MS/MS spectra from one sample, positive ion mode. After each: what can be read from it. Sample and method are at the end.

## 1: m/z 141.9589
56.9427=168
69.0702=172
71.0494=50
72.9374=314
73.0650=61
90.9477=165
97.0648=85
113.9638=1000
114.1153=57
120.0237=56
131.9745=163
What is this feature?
Reads as inorganic or metal-containing ion. Elutes at 120 s.

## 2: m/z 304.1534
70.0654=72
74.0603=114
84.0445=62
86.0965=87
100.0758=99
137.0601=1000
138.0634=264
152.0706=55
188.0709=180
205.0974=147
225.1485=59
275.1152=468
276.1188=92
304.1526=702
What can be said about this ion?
Fragments with one fitting formula: 152.0706 C8H10NO2+, 137.0601 C8H9O2+, 100.0758 C5H10NO+, 86.0965 C5H12N+, 84.0445 C4H6NO+, 74.0603 C3H8NO+, 70.0654 C4H8N+. Candidate ion formulas, none certain: C17H22NO4+, score 0.10. Elutes at 120 s.

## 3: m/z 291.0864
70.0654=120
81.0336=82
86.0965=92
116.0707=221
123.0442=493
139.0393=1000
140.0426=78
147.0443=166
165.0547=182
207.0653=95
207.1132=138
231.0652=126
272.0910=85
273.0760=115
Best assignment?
Mass differences fit H2O to 273.0760, C2H4O2 to 231.0652. Fragments with one fitting formula: 139.0393 C7H7O3+, 123.0442 C7H7O2+, 116.0707 C5H10NO2+, 86.0965 C5H12N+, 81.0336 C5H5O+, 70.0654 C4H8N+. Elutes at 120 s.

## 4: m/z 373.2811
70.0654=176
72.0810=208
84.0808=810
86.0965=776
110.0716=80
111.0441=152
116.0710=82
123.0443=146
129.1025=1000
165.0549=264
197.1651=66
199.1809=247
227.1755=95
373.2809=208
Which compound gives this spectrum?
Tentatively Ile-Lys-Leu, CCC(C)C(N)C(=O)NC(CCCCN)C(=O)NC(CC(C)C)C(=O)O or a related isomer (C18H36N4O4, [M+H]+). Likely class: Polypeptides. Elutes at 121 s.
Annotated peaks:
- 373.2809 C18H37N4O4+ precursor
- 227.1755 C12H23N2O2+ (loss of C6H14N2O2)
- 199.1809 C11H23N2O+ (loss of C7H14N2O3)
- 197.1651 C11H21N2O+ (loss of C7H16N2O3)
- 165.0549 C9H9O3+
- 129.1025 C6H13N2O+
- 123.0443 C7H7O2+
- 116.0710 C5H10NO2+
- 111.0441 C6H7O2+
- 110.0716 C5H8N3+
- 86.0965 C5H12N+
- 84.0808 C5H10N+
- 72.0810 C4H10N+
- 70.0654 C4H8N+

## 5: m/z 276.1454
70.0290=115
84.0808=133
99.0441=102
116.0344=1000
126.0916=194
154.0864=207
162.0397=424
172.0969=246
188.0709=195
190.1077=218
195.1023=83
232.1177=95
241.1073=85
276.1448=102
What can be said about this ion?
Tentative composition C12H22NO6+. Elutes at 121 s.
Annotated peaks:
- 276.1448 C12H22NO6+ precursor
- 241.1073 C12H17O5+ (loss of H2O + NH3)
- 232.1177 C10H18NO5+ (loss of C2H4O)
- 195.1023 C11H15O3+ (loss of CH7NO3)
- 190.1077 C8H16NO4+ (loss of C4H6O2)
- 188.0709 C11H10NO2+ (loss of CH12O4)
- 172.0969 C8H14NO3+ (loss of C4H8O3)
- 162.0397 C5H8NO5+ (loss of C7H14O)
- 154.0864 C8H12NO2+ (loss of C4H10O4)
- 126.0916 C7H12NO+ (loss of C5H10O5)
- 116.0344 C4H6NO3+ (loss of C8H16O3)
- 99.0441 C5H7O2+ (loss of C7H15NO4)
- 84.0808 C5H10N+ (loss of C7H12O6)
- 70.0290 C3H4NO+

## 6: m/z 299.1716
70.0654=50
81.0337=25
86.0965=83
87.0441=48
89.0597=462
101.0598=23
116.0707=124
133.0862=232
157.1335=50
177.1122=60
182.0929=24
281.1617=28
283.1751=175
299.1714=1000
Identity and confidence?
Fragments with one fitting formula: 157.1335 C8H17N2O+, 133.0862 C6H13O3+, 116.0707 C5H10NO2+, 101.0598 C5H9O2+, 89.0597 C4H9O2+, 87.0441 C4H7O2+, 86.0965 C5H12N+, 81.0337 C5H5O+, 70.0654 C4H8N+. Elutes at 121 s.

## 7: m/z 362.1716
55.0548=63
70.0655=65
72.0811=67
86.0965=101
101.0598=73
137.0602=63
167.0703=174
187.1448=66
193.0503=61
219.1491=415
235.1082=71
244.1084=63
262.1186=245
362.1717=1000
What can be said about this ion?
Fragments with one fitting formula: 137.0602 C8H9O2+, 101.0598 C5H9O2+, 86.0965 C5H12N+, 72.0811 C4H10N+, 70.0655 C4H8N+, 55.0548 C4H7+. Candidate ion formulas, none certain: C18H24N3O5+, score 0.17. Elutes at 121 s.

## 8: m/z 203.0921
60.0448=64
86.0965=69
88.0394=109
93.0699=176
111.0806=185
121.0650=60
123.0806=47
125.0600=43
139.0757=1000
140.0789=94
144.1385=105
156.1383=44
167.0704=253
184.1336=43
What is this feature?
Likely formula C9H14O5 ([M+H]+, ion C9H15O5+). Elutes at 121 s.
Annotated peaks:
- 167.0704 C9H11O3+ (loss of 2 H2O)
- 139.0757 C8H11O2+ (loss of CH2O2 + H2O)
- 125.0600 C7H9O2+ (loss of C2H6O3)
- 123.0806 C8H11O+ (loss of CH4O4)
- 121.0650 C8H9O+ (loss of CH6O4)
- 111.0806 C7H11O+ (loss of C2H4O4)
- 93.0699 C7H9+ (loss of C2H6O5)

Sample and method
Sample origin: Homo sapiens
Mass spectrometer: Q Exactive
Study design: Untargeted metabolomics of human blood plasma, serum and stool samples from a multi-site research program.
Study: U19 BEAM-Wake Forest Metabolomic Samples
